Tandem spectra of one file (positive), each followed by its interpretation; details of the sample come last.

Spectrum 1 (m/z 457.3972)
m=60.0812 i=9 C3H10N+, m=70.0653 i=9 C4H8N+, m=71.0495 i=1, m=112.0753 i=2 C6H10NO+, m=116.0704 i=30 C5H10NO2+, m=158.0805 i=16 C7H12NO3+, m=193.7781 i=1, m=380.3134 i=13, m=398.3243 i=38 C23H44NO4+ (loss of C3H9N), m=457.3979 i=100 C26H53N2O4+ precursor
ID: Composition C26H53N2O4+; not identified further. A better scan would help confirm this. Retention time: 1164 s.

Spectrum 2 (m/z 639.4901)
m=106.0497 i=50 C3H8NO3+, m=121.1006 i=8 C9H13+, m=145.0602 i=85 C5H9N2O3+, m=237.2201 i=100 C16H29O+, m=266.2464 i=53 C17H32NO+, m=294.2417 i=32 C18H32NO2+, m=381.2722 i=31, m=386.1565 i=7, m=399.2863 i=8 C21H39N2O5+, m=616.9933 i=6
ID: C36H67N2O7+; most likely C36H66N2O7 as [M+H]+. No structure assigned. Likely class: Carboxylic acids and derivatives. Retention time: 1169 s.
Ranked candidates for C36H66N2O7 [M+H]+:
CC(C)CCCCCCCC=CCCC(=O)OC(CCCCCCCCCCC(C)C)CC(=O)NCC(=O)NC(CO)C(=O)O, p=0.30
CCCCCC=CCCCCCCCC(=O)OC(CCCCCCCC)CCCCCCC(=O)NCC(=O)NC(CO)C(=O)O, p=0.11
none of these, p=0.59

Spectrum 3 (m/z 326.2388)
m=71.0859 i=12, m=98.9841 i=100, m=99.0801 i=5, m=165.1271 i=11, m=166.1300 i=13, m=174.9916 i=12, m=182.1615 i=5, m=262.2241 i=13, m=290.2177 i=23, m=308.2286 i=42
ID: Losses from the precursor: H2O to 308.2286, CH2O2 + H2O to 262.2241. Fragments with one fitting formula: 71.0859 C5H11+. Retention time: 1169 s.

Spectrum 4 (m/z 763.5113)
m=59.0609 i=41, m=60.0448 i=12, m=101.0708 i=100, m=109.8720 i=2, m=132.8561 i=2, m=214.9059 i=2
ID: Fragments with one fitting formula: 101.0708 C4H9N2O+, 60.0448 C2H6NO+, 59.0609 C2H7N2+. Retention time: 1174 s.

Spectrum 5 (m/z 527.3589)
m=57.0704 i=45 C4H9+, m=71.0858 i=45 C5H11+, m=89.0598 i=42 C4H9O2+, m=93.0005 i=33 C2H5O2S+, m=121.0314 i=37 C4H9O2S+, m=165.0574 i=48 C6H13O3S+, m=183.0674 i=17 C6H15O4S+, m=227.0934 i=22 C8H19O5S+, m=277.1819 i=100 C14H29O3S+, m=321.2067 i=21
ID: Ion formula probably C26H55O8S+. Another ion of the same compound would help confirm this. Retention time: 1177 s.

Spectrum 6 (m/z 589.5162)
m=55.0547 i=36 C4H7+, m=67.0546 i=65 C5H7+, m=69.0703 i=100 C5H9+, m=81.0701 i=93 C6H9+, m=83.0856 i=84 C6H11+, m=95.0855 i=88 C7H11+, m=97.1012 i=67 C7H13+, m=109.1009 i=66 C8H13+, m=121.1007 i=64 C9H13+, m=123.1163 i=35 C9H15+
ID: C38H69O4+; most likely C38H70O5 as [M+H-H2O]+. No structure assigned. Likely class: Glycerolipids. Retention time: 1179 s.

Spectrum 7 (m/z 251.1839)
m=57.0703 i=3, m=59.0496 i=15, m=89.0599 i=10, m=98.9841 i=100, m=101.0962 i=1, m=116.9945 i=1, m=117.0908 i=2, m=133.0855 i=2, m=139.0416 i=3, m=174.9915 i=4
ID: Composition C12H27O5+; not identified further. Much of the strong signal is not assigned to this ion. Retention time: 1182 s.

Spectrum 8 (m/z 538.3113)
m=56.0499 i=16 C3H6N+, m=69.0702 i=9 C5H9+, m=81.0703 i=9 C6H9+, m=83.0858 i=10 C6H11+, m=95.0856 i=5 C7H11+, m=97.1011 i=8 C7H13+, m=109.1010 i=5 C8H13+, m=116.0704 i=83 C5H10NO2+, m=121.1007 i=3, m=325.2722 i=100 C20H37O3+
ID: Ion formula probably C25H49NO9P+. Retention time: 1186 s.

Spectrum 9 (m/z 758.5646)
m=58.0656 i=36 C3H8N+, m=69.0702 i=20 C5H9+, m=81.0700 i=27 C6H9+, m=83.0856 i=26 C6H11+, m=95.0856 i=39 C7H11+, m=97.1012 i=25 C7H13+, m=109.1010 i=23 C8H13+, m=184.0722 i=17 C5H15NO4P+, m=265.2512 i=28 C18H33O+, m=603.5319 i=100 C39H71O4+ (loss of C3H10NO4P)
ID: C42H81NO8P+; most likely C42H80NO8P as [M+H]+. No structure assigned. Likely class: Glycerophospholipids. Retention time: 1187 s.
Ranked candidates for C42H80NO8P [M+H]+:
CCCCCCCCC=CCCCCCCCC(=O)OCC(COP(=O)(O)OCCNC)OC(=O)CCCCCCCC=CCCCCCCCC, p=0.30
CCCCCCCCC=CCCCCCCCC(=O)OCC(COP(=O)(O)OCCCN)OC(=O)CCCCCCCC=CCCCCCCCC, p=0.03
none of these, p=0.67

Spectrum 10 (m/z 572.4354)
m=57.0704 i=24 C4H9+, m=71.0858 i=26 C5H11+, m=73.0650 i=11 C4H9O+, m=76.0395 i=10, m=85.1013 i=33 C6H13+, m=87.0442 i=6 C4H7O2+, m=89.0598 i=100 C4H9O2+, m=133.0856 i=44 C6H13O3+, m=277.1822 i=21, m=527.3597 i=5
ID: Tentatively CCCCCCCCCCOCCOCCOCCOCCOCCOCCOCCOCCOCCO or a related isomer (C28H58O10, [M+NH4]+). Likely class: Organooxygen compounds. Retention time: 1187 s.
Ranked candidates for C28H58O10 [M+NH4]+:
CCCCCCCCCCOCCOCCOCCOCCOCCOCCOCCOCCOCCO, p=0.51
CC(C)CCCCCCCOCCOCCOCCOCCOCCOCCOCCOCCOCCO, p=0.04
none of these, p=0.45

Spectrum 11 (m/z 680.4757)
m=74.9568 i=2, m=224.0651 i=2, m=329.9931 i=1, m=331.9305 i=1, m=439.1974 i=12, m=495.2638 i=100 C30H40O4P+ (loss of C12H27N), m=551.3260 i=69 C34H48O4P+ (loss of C8H19N), m=607.3891 i=21 C38H56O4P+ (loss of C4H11N), m=639.2502 i=2, m=663.4537 i=2
ID: Tentatively Tris(2,4-di-tert-butylphenyl)phosphate, CC(C)(C)c1ccc(OP(=O)(Oc2ccc(C(C)(C)C)cc2C(C)(C)C)Oc2ccc(C(C)(C)C)cc2C(C)(C)C)c(C(C)(C)C)c1 (C42H63O4P, [M+NH4]+). Likely class: Organic phosphoric acids and derivatives. Retention time: 1188 s.
Ranked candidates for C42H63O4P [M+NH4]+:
Tris(2,4-di-tert-butylphenyl)phosphate, CC(C)(C)c1ccc(OP(=O)(Oc2ccc(C(C)(C)C)cc2C(C)(C)C)Oc2ccc(C(C)(C)C)cc2C(C)(C)C)c(C(C)(C)C)c1, p=0.63
none of these, p=0.37

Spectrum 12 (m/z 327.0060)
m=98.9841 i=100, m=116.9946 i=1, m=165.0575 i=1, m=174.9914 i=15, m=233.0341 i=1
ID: Ion formula probably C9H19Cl3O4P+. Retention time: 1191 s.
Ranked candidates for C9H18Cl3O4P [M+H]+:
Tris(2-chloropropyl) phosphate, CC(Cl)COP(=O)(OCC(C)Cl)OCC(C)Cl, p=0.19
Tris(1-chloro-2-propyl)phosphate, CC(CCl)OP(=O)(OC(C)CCl)OC(C)CCl, p=0.17
bis(1-chloropropan-2-yl) 2-chloropropyl phosphate, CC(Cl)COP(=O)(OC(C)CCl)OC(C)CCl, p=0.06
1-chloropropan-2-yl bis(2-chloropropyl) phosphate, CC(Cl)COP(=O)(OCC(C)Cl)OC(C)CCl, p=0.04
Tris(3-chloropropyl) phosphate, O=P(OCCCCl)(OCCCCl)OCCCCl, p=0.04
none of these, p=0.50

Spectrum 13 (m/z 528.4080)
m=57.0704 i=19 C4H9+, m=71.0858 i=28 C5H11+, m=85.1014 i=24 C6H13+, m=89.0598 i=100 C4H9O2+, m=133.0853 i=37 C6H13O3+, m=165.0575 i=12, m=177.1112 i=9 C8H17O4+, m=277.1816 i=33, m=427.2704 i=8, m=483.3335 i=19
ID: Tentatively CCCCCCCCCCOCCOCCOCCOCCOCCOCCOCCOCCO or a related isomer (C26H54O9, [M+NH4]+). Likely class: Organooxygen compounds. Retention time: 1192 s.
Ranked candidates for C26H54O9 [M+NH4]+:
CCCCCCCCCCOCCOCCOCCOCCOCCOCCOCCOCCO, p=0.67
none of these, p=0.33

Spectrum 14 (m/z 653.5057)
m=95.0853 i=12 C7H11+, m=97.1012 i=12 C7H13+, m=106.0497 i=61 C3H8NO3+, m=145.0601 i=100 C5H9N2O3+, m=251.2351 i=13, m=266.2464 i=11 C17H32NO+, m=278.2480 i=40 C18H32NO+, m=280.2620 i=22 C18H34NO+, m=308.2549 i=12, m=395.2901 i=12 C22H39N2O4+
ID: Tentatively CCCCCC=CCCCCCCCC(=O)OC(CCCCCCCC)CCCCCCCC(=O)NCC(=O)NC(CO)C(=O)O or a related isomer (C37H68N2O7, [M+H]+). Likely class: Carboxylic acids and derivatives. Retention time: 1194 s.
Ranked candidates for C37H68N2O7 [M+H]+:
CC(C)CCCCCCCC=CCCC(=O)OC(CCCCCCCCCCCC(C)C)CC(=O)NCC(=O)NC(CO)C(=O)O, p=0.25
CCCCCC=CCCCCCCCC(=O)OC(CCCCCCCC)CCCCCCCC(=O)NCC(=O)NC(CO)C(=O)O, p=0.12
none of these, p=0.63

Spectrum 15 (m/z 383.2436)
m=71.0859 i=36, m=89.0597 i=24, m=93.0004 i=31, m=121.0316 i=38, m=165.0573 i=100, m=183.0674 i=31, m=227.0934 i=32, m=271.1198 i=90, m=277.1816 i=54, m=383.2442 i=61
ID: Fragments with one fitting formula: 89.0597 C4H9O2+, 71.0859 C5H11+. Retention time: 1195 s.

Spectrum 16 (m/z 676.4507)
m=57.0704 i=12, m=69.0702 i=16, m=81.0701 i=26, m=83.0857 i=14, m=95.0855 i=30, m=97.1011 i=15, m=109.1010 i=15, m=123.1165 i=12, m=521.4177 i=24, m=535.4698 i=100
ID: Candidate ion formulas, none certain: C35H67NO9P+ 0.61. Assuming C35H67NO9P+: fragment formulas: 535.4698 C34H63O4+, 521.4177 C32H57O5+, 123.1165 C9H15+, 109.1010 C8H13+, 97.1011 C7H13+, 95.0855 C7H11+, 83.0857 C6H11+, 81.0701 C6H9+, 69.0702 C5H9+, 57.0704 C4H9+. Retention time: 1195 s.

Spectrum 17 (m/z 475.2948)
m=57.0704 i=6 C4H9+, m=84.8861 i=2, m=118.0497 i=4, m=125.9309 i=2, m=172.1484 i=3, m=251.0455 i=21 C12H12O4P+, m=307.1082 i=73 C16H20O4P+ (loss of C12H24), m=363.1704 i=100 C20H28O4P+ (loss of C8H16)
ID: Tentatively bis(2,4-ditert-butylphenyl) hydrogen phosphate, CC(C)(C)c1ccc(OP(=O)(O)Oc2ccc(C(C)(C)C)cc2C(C)(C)C)c(C(C)(C)C)c1 (C28H43O4P, [M+H]+). Likely class: Organic phosphoric acids and derivatives. Retention time: 1197 s.
Ranked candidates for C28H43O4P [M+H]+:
bis(2,4-ditert-butylphenyl) hydrogen phosphate, CC(C)(C)c1ccc(OP(=O)(O)Oc2ccc(C(C)(C)C)cc2C(C)(C)C)c(C(C)(C)C)c1, p=0.58
none of these, p=0.42

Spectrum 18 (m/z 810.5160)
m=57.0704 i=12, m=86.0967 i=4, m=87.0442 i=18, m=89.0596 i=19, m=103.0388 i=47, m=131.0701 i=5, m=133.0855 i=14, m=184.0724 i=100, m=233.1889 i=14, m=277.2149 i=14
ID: Fragments with one fitting formula: 131.0701 C6H11O3+, 103.0388 C4H7O3+, 89.0596 C4H9O2+, 87.0442 C4H7O2+, 57.0704 C4H9+. Retention time: 1199 s.

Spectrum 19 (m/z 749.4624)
m=57.0704 i=34 C4H9+, m=87.0443 i=35 C4H7O2+, m=87.0918 i=36, m=89.0597 i=29 C4H9O2+, m=103.0389 i=100 C4H7O3+, m=121.0644 i=14 C8H9O+, m=133.0853 i=18 C6H13O3+, m=165.0903 i=8 C10H13O2+, m=233.1885 i=20 C16H25O+, m=277.2162 i=28 C18H29O2+
ID: Ion formula probably C38H69O14+. Another ion of the same compound would help confirm this. Retention time: 1202 s.

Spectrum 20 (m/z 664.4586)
m=57.0704 i=44 C4H9+, m=87.0442 i=19 C4H7O2+, m=89.0598 i=100 C4H9O2+, m=121.0644 i=16 C8H9O+, m=133.0853 i=59 C6H13O3+, m=233.1889 i=30 C16H25O+, m=277.2148 i=44 C18H29O2+, m=495.2634 i=25, m=496.2672 i=58, m=552.3291 i=19
ID: Tentatively Oxtoxynol-10, CC(C)(C)CC(C)(C)c1ccc(OCCOCCOCCOCCOCCOCCOCCOCCOCCOCCO)cc1 (C34H62O11, [M+NH4]+). Retention time: 1204 s.
Ranked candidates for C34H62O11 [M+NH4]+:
Oxtoxynol-10, CC(C)(C)CC(C)(C)c1ccc(OCCOCCOCCOCCOCCOCCOCCOCCOCCOCCO)cc1, p=0.54
CCCCCCCCc1ccccc1OCCOCCOCCOCCOCCOCCOCCOCCOCCOCCO, p=0.03
CCCCCC(C)(C)c1ccc(OCCOCCOCCOCCOCCOCCOCCOCCOCCOCCO)cc1, p=0.03
none of these, p=0.40

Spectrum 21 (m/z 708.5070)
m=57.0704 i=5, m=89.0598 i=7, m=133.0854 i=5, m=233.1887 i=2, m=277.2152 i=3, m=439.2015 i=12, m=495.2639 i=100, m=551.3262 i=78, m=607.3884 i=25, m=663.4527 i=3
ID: Candidate ion formulas, none certain: C46H66N3O3+ 0.20. Fragments with one fitting formula: 89.0598 C4H9O2+. Retention time: 1204 s.

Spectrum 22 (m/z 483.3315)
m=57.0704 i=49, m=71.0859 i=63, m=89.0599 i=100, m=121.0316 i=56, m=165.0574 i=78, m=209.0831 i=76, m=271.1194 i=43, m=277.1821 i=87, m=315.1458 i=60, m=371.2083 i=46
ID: Fragments with one fitting formula: 89.0599 C4H9O2+, 71.0859 C5H11+, 57.0704 C4H9+. Retention time: 1204 s.

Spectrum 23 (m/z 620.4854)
m=57.0704 i=45 C4H9+, m=87.0442 i=17 C4H7O2+, m=89.0598 i=100, m=121.0644 i=20 C8H9O+, m=133.0854 i=69, m=165.0902 i=20 C10H13O2+, m=233.1889 i=34 C16H25O+, m=277.2149 i=49 C18H29O2+, m=334.2392 i=35 C17H36NO3S+, m=352.2498 i=15 C17H38NO4S+
ID: Ion formula probably C34H70NO6S+. A better scan would help confirm this. Retention time: 1210 s.
Ranked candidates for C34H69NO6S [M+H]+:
Sulfobacin A, CC(C)CCCCCCCCCCCC(O)CC(=O)NC(CS(=O)(=O)O)C(O)CCCCCCCCCCCC(C)C, p=0.34
CCCCCCCCCCCCCCCC(O)C(=O)NC(CS(=O)(=O)O)C(O)CCCCCCCCCCCCCC, p=0.06
none of these, p=0.60

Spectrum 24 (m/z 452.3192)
m=57.0704 i=13 C4H9+, m=89.0599 i=88 C4H9O2+, m=145.1217 i=73 C8H17O2+, m=155.0693 i=83 C8H11O3+, m=157.0859 i=21 C8H13O3+, m=163.1322 i=100 C8H19O3+, m=217.1072 i=24 C10H17O5+, m=255.1566 i=12, m=311.2584 i=47 C19H35O3+ (loss of C3H11NO5), m=317.1945 i=36
ID: Tentatively Bis[2-(2-butoxyethoxy)ethyl] hexandioate, CCCCOCCOCCOC(=O)CCCCC(=O)OCCOCCOCCCC (C22H42O8, [M+NH4]+). Retention time: 1212 s.
Ranked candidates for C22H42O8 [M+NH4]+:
Bis[2-(2-butoxyethoxy)ethyl] hexandioate, CCCCOCCOCCOC(=O)CCCCC(=O)OCCOCCOCCCC, p=0.69
bis[2-(2-butoxyethoxy)ethyl] 2-propylpropanedioate, CCCCOCCOCCOC(=O)C(CCC)C(=O)OCCOCCOCCCC, p=0.03
none of these, p=0.28

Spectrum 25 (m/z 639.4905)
m=60.0450 i=10 C2H6NO+, m=106.0498 i=48 C3H8NO3+, m=145.0600 i=89 C5H9N2O3+, m=237.2202 i=100 C16H29O+, m=266.2470 i=46 C17H32NO+, m=294.2414 i=31 C18H32NO2+, m=312.2509 i=9, m=381.2744 i=26 C21H37N2O4+, m=399.2838 i=18 C21H39N2O5+, m=621.1538 i=6
ID: C36H67N2O7+; most likely C36H66N2O7 as [M+H]+. No structure assigned. Likely class: Carboxylic acids and derivatives. Retention time: 1213 s.
Ranked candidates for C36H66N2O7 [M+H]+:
CC(C)CCCCCCCC=CCCC(=O)OC(CCCCCCCCCCC(C)C)CC(=O)NCC(=O)NC(CO)C(=O)O, p=0.30
CCCCCC=CCCCCCCCC(=O)OC(CCCCCCCC)CCCCCCC(=O)NCC(=O)NC(CO)C(=O)O, p=0.11
none of these, p=0.59

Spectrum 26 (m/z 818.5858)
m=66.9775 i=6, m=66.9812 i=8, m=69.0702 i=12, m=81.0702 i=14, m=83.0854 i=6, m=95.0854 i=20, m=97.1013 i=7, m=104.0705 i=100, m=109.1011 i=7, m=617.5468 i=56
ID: Fragments with one fitting formula: 109.1011 C8H13+, 104.0705 C4H10NO2+, 97.1013 C7H13+, 95.0854 C7H11+, 83.0854 C6H11+, 81.0702 C6H9+, 69.0702 C5H9+. Retention time: 1214 s.

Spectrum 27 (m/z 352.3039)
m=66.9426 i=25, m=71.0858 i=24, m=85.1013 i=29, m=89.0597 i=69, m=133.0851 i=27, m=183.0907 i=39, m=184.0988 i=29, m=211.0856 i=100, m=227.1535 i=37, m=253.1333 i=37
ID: C18H42NO5+; most likely C18H38O5 as [M+NH4]+. No structure assigned. Much of the strong signal is not assigned to this ion. Retention time: 1214 s.

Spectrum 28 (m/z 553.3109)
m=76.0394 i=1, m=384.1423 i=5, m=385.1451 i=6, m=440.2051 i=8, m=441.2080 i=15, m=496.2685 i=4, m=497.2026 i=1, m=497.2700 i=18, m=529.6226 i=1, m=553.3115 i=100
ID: Composition C28H50KO8+; not identified further. Another ion of the same compound would help confirm this. Retention time: 1217 s.

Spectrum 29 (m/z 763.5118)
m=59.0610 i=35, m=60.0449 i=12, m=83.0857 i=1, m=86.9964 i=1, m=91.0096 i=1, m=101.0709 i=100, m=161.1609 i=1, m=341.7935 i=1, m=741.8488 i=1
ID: Fragments with one fitting formula: 101.0709 C4H9N2O+, 60.0449 C2H6NO+, 59.0610 C2H7N2+. Retention time: 1218 s.

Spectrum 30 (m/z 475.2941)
m=57.0702 i=4, m=169.8037 i=3, m=251.0460 i=19 C12H12O4P+, m=307.1080 i=84 C16H20O4P+ (loss of C12H24), m=363.1697 i=100 C20H28O4P+ (loss of C8H16), m=452.0483 i=3
ID: C28H44O4P+; most likely C28H43O4P as [M+H]+. No structure assigned. Likely class: Organic phosphoric acids and derivatives. Retention time: 1219 s.
Ranked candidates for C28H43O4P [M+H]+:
bis(2,4-ditert-butylphenyl) hydrogen phosphate, CC(C)(C)c1ccc(OP(=O)(O)Oc2ccc(C(C)(C)C)cc2C(C)(C)C)c(C(C)(C)C)c1, p=0.30
bis(2,6-ditert-butylphenyl) hydrogen phosphate, CC(C)(C)c1cccc(C(C)(C)C)c1OP(=O)(O)Oc1c(C(C)(C)C)cccc1C(C)(C)C, p=0.07
CC(C)(C)CC(C)(C)c1ccc(OP(=O)(O)Oc2ccc(C(C)(C)CC(C)(C)C)cc2)cc1, p=0.04
bis(3,5-ditert-butylphenyl) hydrogen phosphate, CC(C)(C)c1cc(OP(=O)(O)Oc2cc(C(C)(C)C)cc(C(C)(C)C)c2)cc(C(C)(C)C)c1, p=0.03
none of these, p=0.56

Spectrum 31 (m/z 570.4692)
m=76.0396 i=100 C2H6NO2+, m=81.0701 i=8 C6H9+, m=83.0857 i=7 C6H11+, m=97.1011 i=8 C7H13+, m=121.1010 i=10 C9H13+, m=123.1163 i=6 C9H15+, m=135.1162 i=12 C10H15+, m=219.2097 i=12 C16H27+, m=237.2202 i=12 C16H29O+, m=312.2518 i=21 C18H34NO3+
ID: C33H64NO6+; most likely C33H63NO6 as [M+H]+. No structure assigned. Likely class: Carboxylic acids and derivatives. Retention time: 1223 s.

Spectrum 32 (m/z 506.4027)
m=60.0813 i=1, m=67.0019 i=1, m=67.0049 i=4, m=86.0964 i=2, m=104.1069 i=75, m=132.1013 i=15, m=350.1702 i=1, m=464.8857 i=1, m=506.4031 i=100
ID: Candidate ion formulas, none certain: C27H56NO7+ 0.89. Fragments with one fitting formula: 104.1069 C5H14NO+. Retention time: 1223 s.

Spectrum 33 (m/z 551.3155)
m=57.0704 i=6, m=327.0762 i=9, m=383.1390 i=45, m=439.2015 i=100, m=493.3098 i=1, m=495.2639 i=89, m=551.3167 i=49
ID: Composition C28H48NaO9+; not identified further. Another ion of the same compound would help confirm this. Much of the strong signal is not assigned to this ion. Retention time: 1224 s.

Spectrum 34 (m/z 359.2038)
m=87.0442 i=3, m=89.0598 i=57 C4H9O2+, m=93.0699 i=12 C7H9+, m=121.0645 i=100 C8H9O+, m=133.0853 i=18 C6H13O3+, m=147.0798 i=7 C10H11O+, m=165.0903 i=27 C10H13O2+ (loss of C8H18O5), m=177.1116 i=1, m=209.1166 i=3, m=359.2010 i=1
ID: Tentatively OCCOCCOCCOCCOCCOCCOc1ccccc1 (C18H30O7, [M+H]+). Likely class: Phenol ethers. Retention time: 1224 s.
Ranked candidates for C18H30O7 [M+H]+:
OCCOCCOCCOCCOCCOCCOc1ccccc1, p=0.68
none of these, p=0.32

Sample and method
Sample origin: Pseudoalteromonas denitrificans
MS platform: Q Exactive Plus
Preparation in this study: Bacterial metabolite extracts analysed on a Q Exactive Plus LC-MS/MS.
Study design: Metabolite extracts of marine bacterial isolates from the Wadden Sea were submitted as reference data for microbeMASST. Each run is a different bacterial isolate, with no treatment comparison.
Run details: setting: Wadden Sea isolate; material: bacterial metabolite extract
Data set: microbeMASST submission MPI Bremen
